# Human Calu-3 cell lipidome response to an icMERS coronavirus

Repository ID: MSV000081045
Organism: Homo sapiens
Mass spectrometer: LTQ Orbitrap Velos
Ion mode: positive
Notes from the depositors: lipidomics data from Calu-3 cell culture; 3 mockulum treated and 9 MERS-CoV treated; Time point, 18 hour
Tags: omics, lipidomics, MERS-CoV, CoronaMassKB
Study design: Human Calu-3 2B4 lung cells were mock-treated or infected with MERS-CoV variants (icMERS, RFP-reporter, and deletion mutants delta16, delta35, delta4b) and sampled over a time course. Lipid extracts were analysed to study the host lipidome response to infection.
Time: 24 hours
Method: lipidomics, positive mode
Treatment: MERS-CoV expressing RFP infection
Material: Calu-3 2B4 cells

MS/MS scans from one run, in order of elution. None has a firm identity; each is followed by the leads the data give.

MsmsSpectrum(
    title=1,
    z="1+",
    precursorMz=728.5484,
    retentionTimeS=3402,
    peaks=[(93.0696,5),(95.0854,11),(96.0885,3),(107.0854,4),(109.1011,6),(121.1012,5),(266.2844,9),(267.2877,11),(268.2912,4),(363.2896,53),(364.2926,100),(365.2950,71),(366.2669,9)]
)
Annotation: Fragments with one fitting formula: 109.1011 C8H13+, 95.0854 C7H11+.

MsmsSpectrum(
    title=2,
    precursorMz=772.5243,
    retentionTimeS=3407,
    peaks=[(120.9662,8),(164.0085,10,"C2H8NNaO4P+"),(184.0734,100),(185.0770,16),(186.0780,4),(461.2075,4),(631.5059,11,"C41H68NaO3+"),(729.4831,9,"C41H71NaO7P+ (loss of C2H5N)")]
)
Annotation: Tentative composition C43H76NNaO7P+. Class: Glycerophospholipids. Confidence 0.76.

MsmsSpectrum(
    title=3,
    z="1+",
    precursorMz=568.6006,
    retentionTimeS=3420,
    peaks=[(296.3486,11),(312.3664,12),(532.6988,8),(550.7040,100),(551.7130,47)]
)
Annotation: Ion formula C37H78NO2+; adduct and structure open. This scan alone may not settle the call.

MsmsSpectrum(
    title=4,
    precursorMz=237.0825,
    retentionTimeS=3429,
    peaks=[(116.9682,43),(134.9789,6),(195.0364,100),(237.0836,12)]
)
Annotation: Reads as calcium adduct ion (CaC8H21O3S+). Confidence 0.93.

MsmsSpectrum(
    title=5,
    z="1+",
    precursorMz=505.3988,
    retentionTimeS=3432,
    peaks=[(256.2642,4,"C16H34NO+"),(266.2845,100,"C18H36N+"),(267.2879,20)]
)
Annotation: Tentative composition C30H53N2O4+. This scan alone may not settle the call. Confidence 0.73.

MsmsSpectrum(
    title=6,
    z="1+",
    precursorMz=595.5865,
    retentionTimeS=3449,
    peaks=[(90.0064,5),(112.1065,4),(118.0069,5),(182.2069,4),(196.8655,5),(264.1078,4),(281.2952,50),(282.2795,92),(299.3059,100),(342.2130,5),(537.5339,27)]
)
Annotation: Ranked ion formulas (unconfirmed): C36H75N4O2+, score 0.31.

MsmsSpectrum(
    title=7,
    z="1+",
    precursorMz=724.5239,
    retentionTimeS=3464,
    peaks=[(93.0697,12,"C7H9+"),(95.0854,22,"C7H11+"),(97.0647,14,"C6H9O+"),(97.1011,11,"C7H13+"),(107.0855,11,"C8H11+"),(109.1012,15,"C8H13+"),(120.9662,100),(121.1013,18,"C9H13+"),(135.1170,17,"C10H15+"),(145.9980,11,"C2H6NNaO3P+"),(149.1327,7,"C11H17+"),(164.0086,66,"C2H8NNaO4P+"),(176.9925,13,"C3H7NaO5P+"),(184.0735,15),(279.2685,50,"C19H35O+"),(417.2379,10,"C19H39NaO6P+"),(441.2386,21,"C21H39NaO6P+"),(681.4837,7,"C37H71NaO7P+ (loss of C2H5N)")]
)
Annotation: Ion formula C39H76NNaO7P+; adduct and structure open. Class: Glycerophospholipids. Confidence 0.95.

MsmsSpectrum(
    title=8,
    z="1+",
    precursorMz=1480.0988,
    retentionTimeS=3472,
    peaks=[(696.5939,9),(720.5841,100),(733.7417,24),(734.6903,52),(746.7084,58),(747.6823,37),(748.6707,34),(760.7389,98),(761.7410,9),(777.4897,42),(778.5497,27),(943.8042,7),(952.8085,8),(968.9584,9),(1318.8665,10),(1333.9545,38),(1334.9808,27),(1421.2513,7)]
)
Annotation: Tentative composition C84H157N2O14P2+. This ion alone may not settle the call.

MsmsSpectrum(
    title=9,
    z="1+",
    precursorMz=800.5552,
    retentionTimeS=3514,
    peaks=[(95.0854,5,"C7H11+"),(120.9663,40),(121.1013,5,"C9H13+"),(135.1171,5,"C10H15+"),(145.9981,8,"C2H6NNaO3P+"),(164.0086,53,"C2H8NNaO4P+"),(176.9926,5,"C3H7NaO5P+"),(184.0735,100),(185.0771,6),(186.0780,4),(307.2999,21,"C21H39O+"),(414.2753,4,"C20H42NNaO4P+"),(445.2696,7,"C21H43NaO6P+"),(489.2383,28,"C25H39NaO6P+"),(637.5569,10,"C43H73O3+"),(659.5386,41),(677.5482,8),(757.5146,44,"C43H75NaO7P+ (loss of C2H5N)")]
)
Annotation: Tentative composition C45H80NNaO7P+. Class: Glycerophospholipids. Confidence 0.74.

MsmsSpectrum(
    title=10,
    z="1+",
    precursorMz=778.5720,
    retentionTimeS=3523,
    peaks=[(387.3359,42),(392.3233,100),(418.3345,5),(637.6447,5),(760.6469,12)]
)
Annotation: Tentative composition C45H81NO7P+. This scan alone may not settle the call.

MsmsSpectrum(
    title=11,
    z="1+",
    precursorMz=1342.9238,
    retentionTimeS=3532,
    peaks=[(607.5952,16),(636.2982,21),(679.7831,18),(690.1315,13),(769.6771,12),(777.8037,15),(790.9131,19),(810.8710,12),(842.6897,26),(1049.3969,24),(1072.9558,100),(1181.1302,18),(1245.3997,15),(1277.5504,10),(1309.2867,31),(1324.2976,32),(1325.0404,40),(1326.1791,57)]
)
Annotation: Tentative composition C84H130NO8P2+. This ion alone may not settle the call. Much of the strong signal is not assigned to this ion.

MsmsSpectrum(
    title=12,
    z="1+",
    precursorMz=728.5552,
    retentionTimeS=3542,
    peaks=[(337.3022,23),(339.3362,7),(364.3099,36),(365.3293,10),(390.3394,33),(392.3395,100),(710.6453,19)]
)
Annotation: Tentative composition C41H79NO7P+. This scan alone may not settle the call.

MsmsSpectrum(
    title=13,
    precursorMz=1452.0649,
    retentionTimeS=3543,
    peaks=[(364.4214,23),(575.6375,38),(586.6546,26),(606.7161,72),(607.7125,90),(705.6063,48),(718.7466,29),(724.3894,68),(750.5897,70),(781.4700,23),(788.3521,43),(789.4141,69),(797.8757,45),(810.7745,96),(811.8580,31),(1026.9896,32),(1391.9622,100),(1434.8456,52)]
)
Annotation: Tentative composition C79H154NO17P2+. What was isolated is the M+1 isotope of that ion.

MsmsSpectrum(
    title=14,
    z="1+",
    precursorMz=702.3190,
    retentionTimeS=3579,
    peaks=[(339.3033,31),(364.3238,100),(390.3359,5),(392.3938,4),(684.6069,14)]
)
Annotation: Ranked ion formulas (unconfirmed): C31H54NNaO13P+, score 0.50. If right, neutral C31H54NO13P, [M+Na]+.

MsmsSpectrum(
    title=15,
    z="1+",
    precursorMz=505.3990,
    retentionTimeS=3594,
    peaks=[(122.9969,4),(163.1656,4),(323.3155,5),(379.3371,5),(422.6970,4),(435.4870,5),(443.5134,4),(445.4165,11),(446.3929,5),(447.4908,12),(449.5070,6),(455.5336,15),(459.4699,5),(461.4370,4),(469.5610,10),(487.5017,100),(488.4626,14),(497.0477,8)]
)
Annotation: Tentative composition C30H53N2O4+. This scan alone may not settle the call.

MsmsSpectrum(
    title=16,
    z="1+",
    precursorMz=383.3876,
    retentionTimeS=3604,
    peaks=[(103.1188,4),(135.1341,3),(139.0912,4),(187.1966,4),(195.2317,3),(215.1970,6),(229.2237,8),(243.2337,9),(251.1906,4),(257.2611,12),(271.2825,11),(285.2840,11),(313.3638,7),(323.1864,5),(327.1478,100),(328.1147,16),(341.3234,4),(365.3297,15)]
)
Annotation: Tentative composition C25H51O2+. This scan alone may not settle the call. Much of the strong signal is not assigned to this ion.

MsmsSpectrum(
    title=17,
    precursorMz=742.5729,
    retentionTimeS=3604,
    peaks=[(146.9819,9),(184.0735,84,"C5H15NO4P+"),(337.2740,43,"C21H37O3+"),(339.2896,29,"C21H39O3+"),(351.2896,63,"C22H39O3+"),(353.3051,18,"C22H41O3+"),(364.2614,16,"C18H39NO4P+"),(365.3051,28,"C23H41O3+"),(367.3207,5,"C23H43O3+"),(371.4074,5),(378.2781,4),(379.3208,100,"C24H43O3+"),(392.2926,12,"C20H43NO4P+"),(404.2915,5,"C21H43NO4P+"),(406.3088,8,"C21H45NO4P+"),(537.5248,13,"C35H69O3+"),(683.4984,32),(742.5666,9,"C42H81NO7P+ (precursor)")]
)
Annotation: Tentative composition C42H81NO7P+. Confidence 0.86.

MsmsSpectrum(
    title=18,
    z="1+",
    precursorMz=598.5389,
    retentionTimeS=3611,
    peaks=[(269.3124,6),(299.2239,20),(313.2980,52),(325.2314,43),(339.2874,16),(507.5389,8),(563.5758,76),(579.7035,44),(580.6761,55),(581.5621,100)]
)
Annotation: Tentative composition C36H72NO5+.

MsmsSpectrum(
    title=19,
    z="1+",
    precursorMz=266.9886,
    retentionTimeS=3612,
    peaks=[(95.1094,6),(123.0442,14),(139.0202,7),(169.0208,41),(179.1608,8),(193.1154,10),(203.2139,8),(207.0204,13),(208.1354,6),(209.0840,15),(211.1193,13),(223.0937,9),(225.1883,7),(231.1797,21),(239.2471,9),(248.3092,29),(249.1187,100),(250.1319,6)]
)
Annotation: Likely inorganic or metal-containing ion. This scan alone may not settle the call. Confidence 0.78.

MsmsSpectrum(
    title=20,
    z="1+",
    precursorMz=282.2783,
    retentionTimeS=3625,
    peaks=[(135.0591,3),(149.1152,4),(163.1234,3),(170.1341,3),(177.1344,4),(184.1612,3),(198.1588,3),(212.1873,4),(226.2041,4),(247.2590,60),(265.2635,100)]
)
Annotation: Tentative composition C18H36NO+. Much of the strong signal is not assigned to this ion.

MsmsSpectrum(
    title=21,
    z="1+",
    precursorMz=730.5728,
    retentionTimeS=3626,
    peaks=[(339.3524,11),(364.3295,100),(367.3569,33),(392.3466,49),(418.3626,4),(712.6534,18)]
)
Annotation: Ion formula C41H81NO7P+; adduct and structure open. This scan alone may not settle the call. Much of the strong signal is not assigned to this ion.

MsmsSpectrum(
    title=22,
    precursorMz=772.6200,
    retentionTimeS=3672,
    peaks=[(184.0378,100,"C4H11NO5P+"),(504.4230,8),(630.7953,4),(631.7503,18),(712.6660,14),(713.6872,4),(754.7655,4)]
)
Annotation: Tentative composition C44H87NO7P+. Class: Glycerophospholipids. Confidence 0.82.

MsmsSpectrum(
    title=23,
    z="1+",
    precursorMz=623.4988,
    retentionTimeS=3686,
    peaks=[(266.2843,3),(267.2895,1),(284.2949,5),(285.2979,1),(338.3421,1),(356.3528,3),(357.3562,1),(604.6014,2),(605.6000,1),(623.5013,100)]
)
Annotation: Tentative composition C39H68NaO4+. This ion alone may not settle the call.

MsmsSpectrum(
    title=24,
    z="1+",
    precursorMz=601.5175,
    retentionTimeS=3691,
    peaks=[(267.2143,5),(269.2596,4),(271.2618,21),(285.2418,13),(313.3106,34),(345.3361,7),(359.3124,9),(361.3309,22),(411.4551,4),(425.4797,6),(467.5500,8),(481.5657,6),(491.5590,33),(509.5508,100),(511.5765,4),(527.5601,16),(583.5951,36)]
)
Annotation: Tentative composition C39H69O4+. This scan alone may not settle the call. Much of the strong signal is not assigned to this ion.

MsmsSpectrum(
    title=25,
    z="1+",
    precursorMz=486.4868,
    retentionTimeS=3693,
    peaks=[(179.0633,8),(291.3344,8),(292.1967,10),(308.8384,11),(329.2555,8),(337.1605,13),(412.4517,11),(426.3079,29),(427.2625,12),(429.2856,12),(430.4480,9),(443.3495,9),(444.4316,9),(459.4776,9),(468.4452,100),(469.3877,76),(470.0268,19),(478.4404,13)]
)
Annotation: Tentative composition C30H64NO3+. This scan alone may not settle the call.
